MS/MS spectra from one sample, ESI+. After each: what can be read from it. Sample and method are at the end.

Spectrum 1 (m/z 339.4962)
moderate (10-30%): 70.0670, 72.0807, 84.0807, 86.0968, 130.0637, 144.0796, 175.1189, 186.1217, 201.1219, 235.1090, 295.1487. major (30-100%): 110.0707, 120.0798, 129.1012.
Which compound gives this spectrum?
Small ions: 110.0707 C5H8N3+, 86.0968 C5H12N+, 84.0807 C5H10N+, 72.0807 C4H10N+. Commonly read as 110.0707 (histidine immonium), 86.0968 (leucine or isoleucine immonium), 84.0807 (lysine or pipecolate immonium), though other structures fit. No confident formula. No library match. tR 3.4 min.

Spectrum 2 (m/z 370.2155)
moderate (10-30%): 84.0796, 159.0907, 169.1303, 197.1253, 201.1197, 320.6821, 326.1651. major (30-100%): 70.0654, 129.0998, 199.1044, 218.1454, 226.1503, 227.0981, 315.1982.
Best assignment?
Small ions: 70.0654 C4H8N+. Commonly read as 70.0654 (proline immonium), though other structures fit. No confident formula. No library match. tR 3.2 min.

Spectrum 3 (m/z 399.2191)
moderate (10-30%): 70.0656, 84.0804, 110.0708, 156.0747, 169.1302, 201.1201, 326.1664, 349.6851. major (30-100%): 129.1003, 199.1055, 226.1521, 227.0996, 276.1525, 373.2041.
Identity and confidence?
Small ions: 110.0708 C5H8N3+, 84.0804 C5H10N+, 70.0656 C4H8N+. Commonly read as 110.0708 (histidine immonium), 84.0804 (lysine or pipecolate immonium), 70.0656 (proline immonium), though other structures fit. No confident formula. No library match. tR 3.1 min.

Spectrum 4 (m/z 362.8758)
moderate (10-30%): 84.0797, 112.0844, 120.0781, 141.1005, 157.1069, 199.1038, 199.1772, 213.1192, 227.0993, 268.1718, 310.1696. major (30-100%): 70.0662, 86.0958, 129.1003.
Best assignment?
Small ions: 86.0958 C5H12N+. Commonly read as 86.0958 (leucine or isoleucine immonium), though other structures fit. No confident formula. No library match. tR 3.2 min.

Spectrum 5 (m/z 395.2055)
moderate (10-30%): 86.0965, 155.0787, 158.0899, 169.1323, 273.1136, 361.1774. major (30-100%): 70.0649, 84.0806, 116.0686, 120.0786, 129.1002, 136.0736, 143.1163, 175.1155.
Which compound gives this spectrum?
Small ions: 86.0965 C5H12N+, 84.0806 C5H10N+, 70.0649 C4H8N+. Commonly read as 86.0965 (leucine or isoleucine immonium), 84.0806 (lysine or pipecolate immonium), 70.0649 (proline immonium), though other structures fit. No confident formula. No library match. tR 3.1 min.

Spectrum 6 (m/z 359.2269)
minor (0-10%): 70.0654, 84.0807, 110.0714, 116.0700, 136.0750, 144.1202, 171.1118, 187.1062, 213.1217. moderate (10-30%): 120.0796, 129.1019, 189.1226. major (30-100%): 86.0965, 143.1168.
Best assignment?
Small ions: 86.0965 C5H12N+, 84.0807 C5H10N+, 70.0654 C4H8N+. Commonly read as 86.0965 (leucine or isoleucine immonium), though other structures fit. No confident formula. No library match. tR 3.3 min.

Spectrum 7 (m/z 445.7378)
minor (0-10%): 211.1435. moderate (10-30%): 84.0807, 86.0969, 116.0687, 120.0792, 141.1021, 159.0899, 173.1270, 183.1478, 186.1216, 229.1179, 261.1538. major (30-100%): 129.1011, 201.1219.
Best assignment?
Small ions: 86.0969 C5H12N+, 84.0807 C5H10N+. No confident formula. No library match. tR 3.4 min.

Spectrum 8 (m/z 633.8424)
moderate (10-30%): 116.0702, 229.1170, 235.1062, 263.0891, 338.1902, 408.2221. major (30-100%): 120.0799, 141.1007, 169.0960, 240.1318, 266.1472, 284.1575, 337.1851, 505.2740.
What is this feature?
Small ions: 120.0799 C8H10N+, 116.0702 C5H10NO2+. Commonly read as 120.0799 (phenylalanine immonium), though other structures fit. No confident formula. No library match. tR 3.5 min.

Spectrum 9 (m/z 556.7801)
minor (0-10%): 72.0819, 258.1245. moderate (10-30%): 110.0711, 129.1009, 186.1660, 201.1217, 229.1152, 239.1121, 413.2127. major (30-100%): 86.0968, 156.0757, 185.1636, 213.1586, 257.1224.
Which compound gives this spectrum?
Small ions: 110.0711 C5H8N3+, 86.0968 C5H12N+. Commonly read as 110.0711 (histidine immonium), 86.0968 (leucine or isoleucine immonium), though other structures fit. No confident formula. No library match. tR 3.4 min.

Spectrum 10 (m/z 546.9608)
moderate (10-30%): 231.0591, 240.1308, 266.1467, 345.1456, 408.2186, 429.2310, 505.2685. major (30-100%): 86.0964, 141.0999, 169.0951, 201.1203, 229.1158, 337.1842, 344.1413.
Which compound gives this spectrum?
Small ions: 86.0964 C5H12N+. Commonly read as 86.0964 (leucine or isoleucine immonium), though other structures fit. No confident formula. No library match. tR 3.1 min.

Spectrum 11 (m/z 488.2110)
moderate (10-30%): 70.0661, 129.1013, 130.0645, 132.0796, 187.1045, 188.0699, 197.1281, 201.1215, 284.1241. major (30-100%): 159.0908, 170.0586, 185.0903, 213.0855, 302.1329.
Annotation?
Small ions: 159.0908 C10H11N2+, 130.0645 C9H8N+. Commonly read as 159.0908 (tryptophan immonium), 130.0645 (indole methylene), though other structures fit. No confident formula. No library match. tR 3.4 min.

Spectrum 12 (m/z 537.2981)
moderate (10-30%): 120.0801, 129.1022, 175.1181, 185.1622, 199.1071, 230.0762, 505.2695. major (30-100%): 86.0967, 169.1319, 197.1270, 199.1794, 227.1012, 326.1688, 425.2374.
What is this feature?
Small ions: 120.0801 C8H10N+, 86.0967 C5H12N+. Commonly read as 120.0801 (phenylalanine immonium), 86.0967 (leucine or isoleucine immonium), though other structures fit. No confident formula. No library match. tR 3.4 min.

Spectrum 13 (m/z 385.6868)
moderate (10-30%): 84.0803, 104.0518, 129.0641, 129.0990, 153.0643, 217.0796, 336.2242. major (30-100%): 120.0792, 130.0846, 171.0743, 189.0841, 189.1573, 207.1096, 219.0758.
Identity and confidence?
Small ions: 84.0803 C5H10N+. Commonly read as 84.0803 (lysine or pipecolate immonium), though other structures fit. No confident formula. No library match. tR 3.1 min.

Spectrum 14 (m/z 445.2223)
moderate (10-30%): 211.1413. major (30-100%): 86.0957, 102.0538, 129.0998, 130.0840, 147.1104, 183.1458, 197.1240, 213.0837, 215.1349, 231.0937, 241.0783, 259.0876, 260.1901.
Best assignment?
Small ions: 86.0957 C5H12N+. Commonly read as 86.0957 (leucine or isoleucine immonium), though other structures fit. No confident formula. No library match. tR 3.2 min.

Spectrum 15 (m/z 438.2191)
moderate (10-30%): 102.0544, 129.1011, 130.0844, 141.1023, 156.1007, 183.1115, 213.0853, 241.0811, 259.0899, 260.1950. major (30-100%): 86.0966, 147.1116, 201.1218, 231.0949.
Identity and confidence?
Small ions: 102.0544 C4H8NO2+, 86.0966 C5H12N+. Commonly read as 86.0966 (leucine or isoleucine immonium), though other structures fit. No confident formula. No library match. tR 3.4 min.

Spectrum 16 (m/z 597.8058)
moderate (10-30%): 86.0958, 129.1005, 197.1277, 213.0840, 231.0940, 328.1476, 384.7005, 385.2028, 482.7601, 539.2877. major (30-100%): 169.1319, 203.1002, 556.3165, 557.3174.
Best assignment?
Small ions: 86.0958 C5H12N+. No confident formula. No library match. tR 3.3 min.

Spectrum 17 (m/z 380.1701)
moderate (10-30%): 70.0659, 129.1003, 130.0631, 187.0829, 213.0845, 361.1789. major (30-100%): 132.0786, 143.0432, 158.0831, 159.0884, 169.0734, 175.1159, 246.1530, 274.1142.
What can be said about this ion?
Small ions: 70.0659 C4H8N+. Commonly read as 70.0659 (proline immonium), though other structures fit. No confident formula. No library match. tR 3.1 min.

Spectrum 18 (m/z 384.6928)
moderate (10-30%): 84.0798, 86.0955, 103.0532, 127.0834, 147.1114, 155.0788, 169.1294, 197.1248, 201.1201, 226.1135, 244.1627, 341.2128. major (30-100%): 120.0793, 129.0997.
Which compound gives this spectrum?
Small ions: 86.0955 C5H12N+. No confident formula. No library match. tR 3.2 min.

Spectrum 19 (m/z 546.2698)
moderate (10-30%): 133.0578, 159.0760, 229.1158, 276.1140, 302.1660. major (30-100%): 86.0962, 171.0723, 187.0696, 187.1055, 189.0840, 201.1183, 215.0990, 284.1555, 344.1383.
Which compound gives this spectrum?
Small ions: 159.0760 C6H11N2O3+, 86.0962 C5H12N+. Commonly read as 86.0962 (leucine or isoleucine immonium), though other structures fit. No confident formula. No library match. tR 3.1 min.

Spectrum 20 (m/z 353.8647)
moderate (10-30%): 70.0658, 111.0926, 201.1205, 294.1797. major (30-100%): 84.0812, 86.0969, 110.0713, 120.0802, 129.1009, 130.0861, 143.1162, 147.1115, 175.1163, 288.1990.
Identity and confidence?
Small ions: 120.0802 C8H10N+, 86.0969 C5H12N+, 84.0812 C5H10N+, 70.0658 C4H8N+. Commonly read as 120.0802 (phenylalanine immonium), 86.0969 (leucine or isoleucine immonium), 84.0812 (lysine or pipecolate immonium), though other structures fit. No confident formula. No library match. tR 3.3 min.

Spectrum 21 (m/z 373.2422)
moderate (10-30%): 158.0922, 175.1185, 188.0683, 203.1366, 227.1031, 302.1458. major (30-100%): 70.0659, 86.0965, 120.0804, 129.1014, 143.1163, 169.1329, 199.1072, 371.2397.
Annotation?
Small ions: 158.0922 C6H12N3O2+, 120.0804 C8H10N+, 86.0965 C5H12N+, 70.0659 C4H8N+. Commonly read as 120.0804 (phenylalanine immonium), 86.0965 (leucine or isoleucine immonium), 70.0659 (proline immonium), though other structures fit. No confident formula. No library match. tR 3.3 min.

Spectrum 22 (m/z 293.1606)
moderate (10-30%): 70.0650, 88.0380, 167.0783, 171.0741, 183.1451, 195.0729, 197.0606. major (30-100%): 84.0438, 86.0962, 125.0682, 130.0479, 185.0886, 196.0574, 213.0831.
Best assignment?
Small ions: 86.0962 C5H12N+, 84.0438 C4H6NO+, 70.0650 C4H8N+. Commonly read as 86.0962 (leucine or isoleucine immonium), 84.0438 (glutamate or glutamine fragment), 70.0650 (proline immonium), though other structures fit. No confident formula. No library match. tR 3.2 min.

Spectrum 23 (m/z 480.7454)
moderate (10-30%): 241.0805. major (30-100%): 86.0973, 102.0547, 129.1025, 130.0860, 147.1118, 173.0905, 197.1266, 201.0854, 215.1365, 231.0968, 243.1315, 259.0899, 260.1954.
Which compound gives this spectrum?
Small ions: 102.0547 C4H8NO2+, 86.0973 C5H12N+. Commonly read as 86.0973 (leucine or isoleucine immonium), though other structures fit. No confident formula. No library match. tR 3.3 min.

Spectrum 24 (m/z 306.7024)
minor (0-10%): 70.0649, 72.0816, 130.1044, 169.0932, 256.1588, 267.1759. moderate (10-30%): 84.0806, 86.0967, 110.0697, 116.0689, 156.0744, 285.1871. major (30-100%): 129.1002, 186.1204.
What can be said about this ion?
Small ions: 86.0967 C5H12N+, 84.0806 C5H10N+, 72.0816 C4H10N+, 70.0649 C4H8N+. Commonly read as 84.0806 (lysine or pipecolate immonium), though other structures fit. No confident formula. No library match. tR 3.2 min.

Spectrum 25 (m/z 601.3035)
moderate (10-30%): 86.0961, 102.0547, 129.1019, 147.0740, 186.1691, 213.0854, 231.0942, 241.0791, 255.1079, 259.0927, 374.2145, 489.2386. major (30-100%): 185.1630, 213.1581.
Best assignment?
Small ions: 102.0547 C4H8NO2+, 86.0961 C5H12N+. Commonly read as 86.0961 (leucine or isoleucine immonium), though other structures fit. No confident formula. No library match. tR 3.3 min.

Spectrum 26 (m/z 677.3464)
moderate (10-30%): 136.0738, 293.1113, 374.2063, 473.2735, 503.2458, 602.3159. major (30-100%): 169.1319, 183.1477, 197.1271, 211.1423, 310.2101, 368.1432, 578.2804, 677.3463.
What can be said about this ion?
Mass differences fit C2H5NO2 to 602.3159. No confident formula. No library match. tR 3.4 min.

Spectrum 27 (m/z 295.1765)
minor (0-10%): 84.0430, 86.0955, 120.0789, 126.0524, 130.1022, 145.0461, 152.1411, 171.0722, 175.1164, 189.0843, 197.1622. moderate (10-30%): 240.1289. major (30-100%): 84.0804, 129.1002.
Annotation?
Small ions: 86.0955 C5H12N+, 84.0804 C5H10N+. Commonly read as 84.0804 (lysine or pipecolate immonium), though other structures fit. No confident formula. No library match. tR 3.2 min.

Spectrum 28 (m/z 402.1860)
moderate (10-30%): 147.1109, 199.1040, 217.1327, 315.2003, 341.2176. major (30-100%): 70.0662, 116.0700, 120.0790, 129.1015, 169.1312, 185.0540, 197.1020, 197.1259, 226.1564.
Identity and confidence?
Small ions: 116.0700 C5H10NO2+. No confident formula. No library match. tR 3.3 min.

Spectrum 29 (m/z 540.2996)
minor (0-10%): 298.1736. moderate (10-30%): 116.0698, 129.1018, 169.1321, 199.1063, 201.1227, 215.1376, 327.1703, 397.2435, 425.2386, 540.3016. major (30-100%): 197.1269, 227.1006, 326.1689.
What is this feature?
Small ions: 116.0698 C5H10NO2+. No confident formula. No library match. tR 3.4 min.

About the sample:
Source given for the study: food metagenome
MS platform: maXis
Extract: ethanol-water (19:1)
Material: ground meat
Method: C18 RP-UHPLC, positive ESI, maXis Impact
Strain: conventional ground beef
Study: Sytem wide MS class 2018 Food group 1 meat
